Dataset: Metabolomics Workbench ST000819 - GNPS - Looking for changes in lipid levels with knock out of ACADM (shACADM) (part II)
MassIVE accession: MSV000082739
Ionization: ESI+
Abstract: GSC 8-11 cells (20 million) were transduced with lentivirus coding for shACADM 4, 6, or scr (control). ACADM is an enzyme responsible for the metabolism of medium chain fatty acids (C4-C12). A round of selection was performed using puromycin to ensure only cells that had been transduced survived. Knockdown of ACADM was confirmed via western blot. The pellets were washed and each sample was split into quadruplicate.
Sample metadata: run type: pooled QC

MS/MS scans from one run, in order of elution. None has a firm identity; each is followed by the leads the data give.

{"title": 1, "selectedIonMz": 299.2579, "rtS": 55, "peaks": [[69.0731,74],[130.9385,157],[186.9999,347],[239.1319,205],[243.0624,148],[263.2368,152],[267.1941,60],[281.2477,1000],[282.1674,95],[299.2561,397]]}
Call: Likely formula C18H34O3 ([M+H]+, ion C18H35O3+). This scan alone may not settle the call. Confidence 0.76.
Assigned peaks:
- 263.2368 = C18H31O+ loss of 2 H2O
- 281.2477 = C18H33O2+ loss of H2O
- 299.2561 = precursor
Possible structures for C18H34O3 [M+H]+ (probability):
- 10-Oxooctadecanoic acid, CCCCCCCCC(=O)CCCCCCCCC(=O)O, p=10%
- 12-Oxooctadecanoic acid, CCCCCCC(=O)CCCCCCCCCCC(=O)O, p=6%
- 4-Oxooctadecanoic acid, CCCCCCCCCCCCCCC(=O)CCC(=O)O, p=3%
- not listed, p=81%

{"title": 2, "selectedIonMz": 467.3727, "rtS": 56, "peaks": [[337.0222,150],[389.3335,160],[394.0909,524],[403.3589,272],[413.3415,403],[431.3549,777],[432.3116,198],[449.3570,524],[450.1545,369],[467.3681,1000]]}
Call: Neutral losses: 2 H2O to 431.3549, 3 H2O to 413.3415, CH2O2 + H2O to 403.3589.

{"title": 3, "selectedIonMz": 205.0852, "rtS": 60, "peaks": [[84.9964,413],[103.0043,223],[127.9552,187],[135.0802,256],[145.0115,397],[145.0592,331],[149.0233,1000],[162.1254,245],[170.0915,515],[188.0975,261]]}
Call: Ion formula probably C12H13O3+. This scan alone may not settle the call. Some main peaks are unassigned, so the spectrum may be mixed.

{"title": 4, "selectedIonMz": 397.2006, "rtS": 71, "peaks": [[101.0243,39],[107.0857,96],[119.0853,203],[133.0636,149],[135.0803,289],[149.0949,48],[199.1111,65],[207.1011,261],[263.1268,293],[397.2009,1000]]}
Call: Ion formula probably C24H29O5+. Confidence 0.58.
Assigned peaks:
- 101.0243 = C4H5O3+
- 107.0857 = C8H11+
- 119.0853 = C9H11+
- 135.0803 = C9H11O+
- 199.1111 = C14H15O+
- 207.1011 = C12H15O3+
- 397.2009 = precursor
Possible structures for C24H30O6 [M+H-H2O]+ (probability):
- Dimethyldibenzylidene sorbitol, Cc1ccc(C2OC3COC(c4ccc(C)c(C)c4)OC3C(C(O)CO)O2)cc1C, p=10%
- Cc1cc(C)cc(C2OC3COC(c4cc(C)cc(C)c4)OC3C(C(O)CO)O2)c1, p=3%
- not listed, p=87%

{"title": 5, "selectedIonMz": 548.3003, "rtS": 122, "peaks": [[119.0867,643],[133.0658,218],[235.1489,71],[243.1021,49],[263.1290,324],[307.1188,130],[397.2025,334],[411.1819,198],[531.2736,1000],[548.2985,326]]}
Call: Likely formula C33H38O6 ([M+NH4]+, ion C33H42NO6+). Confidence 0.90.
Assigned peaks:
- 119.0867 = C9H11+
- 133.0658 = C9H9O+
- 235.1489 = C18H19+
- 243.1021 = C15H15O3+
- 263.1290 = C15H19O4+
- 307.1188 = C16H19O6+
- 397.2025 = C24H29O5+
- 411.1819 = C24H27O6+
- 531.2736 = C33H39O6+ loss of NH3
- 548.2985 = precursor

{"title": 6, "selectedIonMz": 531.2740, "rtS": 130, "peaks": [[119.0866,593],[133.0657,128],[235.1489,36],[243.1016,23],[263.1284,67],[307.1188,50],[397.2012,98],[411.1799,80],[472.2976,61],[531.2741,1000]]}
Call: Ion formula probably C33H39O6+. This ion alone may not settle the call. Confidence 0.87.
Assigned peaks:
- 119.0866 = C9H11+
- 133.0657 = C9H9O+
- 235.1489 = C18H19+
- 263.1284 = C15H19O4+
- 307.1188 = C16H19O6+
- 397.2012 = C24H29O5+
- 411.1799 = C24H27O6+
- 531.2741 = precursor

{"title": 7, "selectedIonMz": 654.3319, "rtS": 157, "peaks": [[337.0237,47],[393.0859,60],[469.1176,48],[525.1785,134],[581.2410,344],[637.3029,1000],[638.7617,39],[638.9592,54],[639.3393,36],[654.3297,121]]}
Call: Ion formula probably C33H54NO8P2+. This scan alone may not settle the call.

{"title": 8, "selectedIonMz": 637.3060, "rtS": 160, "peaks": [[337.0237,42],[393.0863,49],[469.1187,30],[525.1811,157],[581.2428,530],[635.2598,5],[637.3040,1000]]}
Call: Ion formula probably C33H51O8P2+. This ion alone may not settle the call. Confidence 0.71.
Assigned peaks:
- 337.0237 = C11H15O8P2+
- 393.0863 = C15H23O8P2+
- 469.1187 = C21H27O8P2+
- 525.1811 = C25H35O8P2+
- 581.2428 = C29H43O8P2+ loss of C4H8
- 637.3040 = precursor

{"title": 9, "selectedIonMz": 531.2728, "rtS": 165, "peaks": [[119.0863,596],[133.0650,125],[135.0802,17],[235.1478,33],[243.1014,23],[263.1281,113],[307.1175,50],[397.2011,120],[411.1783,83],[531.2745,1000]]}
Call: Ion formula probably C33H39O6+. This ion alone may not settle the call. Confidence 0.64.
Assigned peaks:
- 119.0863 = C9H11+
- 133.0650 = C9H9O+
- 235.1478 = C18H19+
- 263.1281 = C15H19O4+
- 307.1175 = C16H19O6+
- 397.2011 = C24H29O5+
- 531.2745 = precursor

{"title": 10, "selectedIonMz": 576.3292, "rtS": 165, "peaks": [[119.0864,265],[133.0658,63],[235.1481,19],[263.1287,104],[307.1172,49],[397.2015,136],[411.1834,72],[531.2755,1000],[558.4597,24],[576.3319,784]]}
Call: Neutral losses: C2H7N to 531.2755. Fragments with one fitting formula: 119.0864 C9H11+.

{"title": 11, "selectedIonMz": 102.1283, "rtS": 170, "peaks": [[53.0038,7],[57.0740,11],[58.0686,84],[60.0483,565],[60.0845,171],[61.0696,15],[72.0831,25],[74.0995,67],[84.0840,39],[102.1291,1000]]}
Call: Ion formula probably C6H16N+.

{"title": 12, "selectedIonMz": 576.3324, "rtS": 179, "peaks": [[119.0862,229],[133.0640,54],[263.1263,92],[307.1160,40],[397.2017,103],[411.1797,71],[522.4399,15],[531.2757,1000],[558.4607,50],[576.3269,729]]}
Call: Neutral losses: C2H7N to 531.2757. Fragments with one fitting formula: 119.0862 C9H11+.

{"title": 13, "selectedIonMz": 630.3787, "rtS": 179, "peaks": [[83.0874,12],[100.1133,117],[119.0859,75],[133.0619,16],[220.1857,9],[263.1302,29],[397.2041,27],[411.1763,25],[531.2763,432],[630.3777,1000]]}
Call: Fragments with one fitting formula: 119.0859 C9H11+, 100.1133 C6H14N+.

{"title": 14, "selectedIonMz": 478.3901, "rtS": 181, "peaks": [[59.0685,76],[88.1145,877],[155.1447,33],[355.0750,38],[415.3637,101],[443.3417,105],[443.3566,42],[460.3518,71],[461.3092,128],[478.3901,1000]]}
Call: Ion formula probably C29H52NO4+. This scan alone may not settle the call.

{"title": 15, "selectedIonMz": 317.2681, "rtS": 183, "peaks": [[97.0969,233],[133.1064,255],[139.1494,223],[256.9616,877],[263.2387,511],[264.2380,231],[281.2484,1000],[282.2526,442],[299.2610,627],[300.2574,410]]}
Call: Ion formula C18H37O4+; adduct and structure open.

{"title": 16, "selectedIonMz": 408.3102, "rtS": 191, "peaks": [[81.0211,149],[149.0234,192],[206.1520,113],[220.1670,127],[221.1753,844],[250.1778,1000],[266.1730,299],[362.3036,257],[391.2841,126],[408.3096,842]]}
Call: Ion formula C24H42NO4+; adduct and structure open. This scan alone may not settle the call.

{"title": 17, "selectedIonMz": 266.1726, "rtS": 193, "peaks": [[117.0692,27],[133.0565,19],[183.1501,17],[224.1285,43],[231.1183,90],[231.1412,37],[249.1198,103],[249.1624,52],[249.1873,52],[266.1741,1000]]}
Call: Ion formula C13H25NNaO3+; adduct and structure open. This ion alone may not settle the call.

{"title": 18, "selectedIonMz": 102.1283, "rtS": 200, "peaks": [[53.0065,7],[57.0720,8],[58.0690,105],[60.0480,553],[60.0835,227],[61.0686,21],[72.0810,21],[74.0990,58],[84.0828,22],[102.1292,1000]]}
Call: Ion formula probably C6H16N+.

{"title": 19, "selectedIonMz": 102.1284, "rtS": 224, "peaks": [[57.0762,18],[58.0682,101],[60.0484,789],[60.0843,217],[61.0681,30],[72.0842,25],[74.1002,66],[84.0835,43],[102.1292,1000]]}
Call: Ion formula probably C6H16N+.

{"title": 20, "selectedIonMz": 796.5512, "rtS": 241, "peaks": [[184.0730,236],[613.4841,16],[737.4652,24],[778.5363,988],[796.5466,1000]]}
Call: A weak lead: PC 34:2;O, C42H80NO9P, [M+Na]+. This ion alone may not settle the call. Confidence 0.57.
Assigned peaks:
- 778.5363 = C42H78NNaO8P+ loss of H2O
- 796.5466 = precursor

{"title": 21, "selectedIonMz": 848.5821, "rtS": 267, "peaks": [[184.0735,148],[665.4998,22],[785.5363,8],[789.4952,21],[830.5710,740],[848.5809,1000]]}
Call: Likely the lipid PC 40:7;O (C48H82NO9P, [M+H]+). This scan alone may not settle the call. Confidence 0.78.
Assigned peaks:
- 184.0735 = C5H15NO4P+
- 830.5710 = C48H81NO8P+ loss of H2O
- 848.5809 = precursor

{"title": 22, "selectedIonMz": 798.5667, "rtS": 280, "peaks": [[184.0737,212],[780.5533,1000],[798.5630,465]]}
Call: A weak lead: PC 36:4;O, C44H80NO9P, [M+H]+. Confidence 0.59.
Assigned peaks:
- 184.0737 = C5H15NO4P+
- 780.5533 = C44H79NO8P+ loss of H2O
- 798.5630 = precursor

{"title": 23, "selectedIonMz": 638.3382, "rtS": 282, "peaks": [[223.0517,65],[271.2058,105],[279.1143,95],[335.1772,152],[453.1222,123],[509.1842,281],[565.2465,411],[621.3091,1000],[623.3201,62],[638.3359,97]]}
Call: Ion formula probably C33H54NO7P2+. Confidence 0.59.
Assigned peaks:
- 223.0517 = C11H12O3P+
- 271.2058 = C19H27O+
- 453.1222 = C21H27O7P2+
- 509.1842 = C25H35O7P2+
- 565.2465 = C29H43O7P2+ loss of C4H11N
- 621.3091 = C33H51O7P2+ loss of NH3
- 638.3359 = precursor
Possible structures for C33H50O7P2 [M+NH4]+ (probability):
- CC(C)(C)c1ccc(OP2OCC3(CO2)COP(=O)(Oc2ccc(C(C)(C)C)cc2C(C)(C)C)OC3)c(C(C)(C)C)c1, p=39%
- not listed, p=61%

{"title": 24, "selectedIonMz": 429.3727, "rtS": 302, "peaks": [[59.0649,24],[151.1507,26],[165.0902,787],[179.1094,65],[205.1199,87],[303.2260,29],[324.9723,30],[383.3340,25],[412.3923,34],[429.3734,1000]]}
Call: Ion formula C29H49O2+; adduct and structure open. This scan alone may not settle the call.

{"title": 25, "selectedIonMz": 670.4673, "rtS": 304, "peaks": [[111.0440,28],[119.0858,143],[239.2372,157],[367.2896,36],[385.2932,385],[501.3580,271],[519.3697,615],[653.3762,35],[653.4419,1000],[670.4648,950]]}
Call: Neutral losses: NH3 to 653.4419. Fragments with one fitting formula: 119.0858 C9H11+. Formula candidates: C35H64N3O9+ (90% of fragment height).

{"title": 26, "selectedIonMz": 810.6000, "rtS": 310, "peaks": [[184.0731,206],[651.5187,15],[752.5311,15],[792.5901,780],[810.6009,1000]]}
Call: Likely formula C46H84NO8P ([M+H]+, ion C46H85NO8P+). Confidence 0.82.
Assigned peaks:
- 184.0731 = C5H15NO4P+
- 792.5901 = C46H83NO7P+ loss of H2O
- 810.6009 = precursor

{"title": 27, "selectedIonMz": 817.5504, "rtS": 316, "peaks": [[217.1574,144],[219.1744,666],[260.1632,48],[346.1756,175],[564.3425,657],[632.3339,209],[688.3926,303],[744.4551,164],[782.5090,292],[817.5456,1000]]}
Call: Likely formula C48H69N3O7 ([M+NH4]+, ion C48H73N4O7+). Class: Benzene and substituted derivatives. Confidence 0.74.
Assigned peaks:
- 217.1574 = C13H19N3+•
- 219.1744 = C15H23O+
- 346.1756 = C18H24N3O4+
- 564.3425 = C33H46N3O5+
- 632.3339 = C36H46N3O7+
- 782.5090 = C48H68N3O6+ loss of H2O + NH3
- 817.5456 = precursor
Possible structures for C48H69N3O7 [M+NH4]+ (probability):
- CC(C)(C)c1cc(Cn2c(=O)n(Cc3cc(C(C)(C)C)c(O)c(C(C)(C)C)c3)c(=O)n(C(O)c3cc(C(C)(C)C)c(O)c(C(C)(C)C)c3)c2=O)cc(C(C)(C)C)c1O (in silico), p=12%
- CC(C)(C)c1cc(Cn2c(=O)n(Cc3cc(C(C)(C)C)c(O)c(C(C)(C)C)c3)c(=O)n(Cc3cc(C(C)(C)C)c(O)c(C(C)(C)CO)c3)c2=O)cc(C(C)(C)C)c1O (in silico), p=4%
- not listed, p=84%

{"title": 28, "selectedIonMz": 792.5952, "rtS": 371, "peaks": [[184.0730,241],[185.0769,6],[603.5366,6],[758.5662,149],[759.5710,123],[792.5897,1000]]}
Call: Likely the lipid PC O-38:6 (C46H82NO7P, [M+H]+). This scan alone may not settle the call. Confidence 0.73.
Assigned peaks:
- 184.0730 = C5H15NO4P+
- 758.5662 = C46H79O6P+•
- 792.5897 = precursor

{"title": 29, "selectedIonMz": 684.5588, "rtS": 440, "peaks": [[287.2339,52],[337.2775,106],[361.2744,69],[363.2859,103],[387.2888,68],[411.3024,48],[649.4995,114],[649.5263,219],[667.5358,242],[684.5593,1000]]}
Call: Ion formula probably C43H74NO5+. This scan alone may not settle the call.

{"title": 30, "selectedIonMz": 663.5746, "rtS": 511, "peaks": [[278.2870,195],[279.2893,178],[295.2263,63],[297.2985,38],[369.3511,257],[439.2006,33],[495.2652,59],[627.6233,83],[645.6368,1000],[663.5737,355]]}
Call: Ion formula probably C45H75O3+. This scan alone may not settle the call. Some main peaks are unassigned, so the spectrum may be mixed.

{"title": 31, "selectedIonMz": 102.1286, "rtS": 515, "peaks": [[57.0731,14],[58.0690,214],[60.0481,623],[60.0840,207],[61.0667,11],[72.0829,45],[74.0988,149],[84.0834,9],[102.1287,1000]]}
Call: Ion formula probably C6H16N+. Some main peaks are unassigned, so the spectrum may be mixed.

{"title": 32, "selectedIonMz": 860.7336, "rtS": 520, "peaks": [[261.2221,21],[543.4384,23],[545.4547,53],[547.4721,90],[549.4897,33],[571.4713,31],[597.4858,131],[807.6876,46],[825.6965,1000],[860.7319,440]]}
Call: Likely formula C53H94O7 ([M+NH4]+, ion C53H98NO7+). Class: Glycerolipids. Confidence 0.95.
Assigned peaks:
- 547.4721 = C35H63O4+
- 807.6876 = C53H91O5+ loss of 2 H2O + NH3
- 825.6965 = C53H93O6+ loss of H2O + NH3
- 860.7319 = precursor

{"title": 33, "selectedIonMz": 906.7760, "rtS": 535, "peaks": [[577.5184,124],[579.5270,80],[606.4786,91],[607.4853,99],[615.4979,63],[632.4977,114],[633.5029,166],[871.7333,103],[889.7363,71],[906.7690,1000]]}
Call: Unknown.

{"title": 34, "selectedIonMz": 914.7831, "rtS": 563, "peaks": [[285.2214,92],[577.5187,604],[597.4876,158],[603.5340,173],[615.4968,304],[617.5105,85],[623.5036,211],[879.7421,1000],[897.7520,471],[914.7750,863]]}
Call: No confident match or formula.
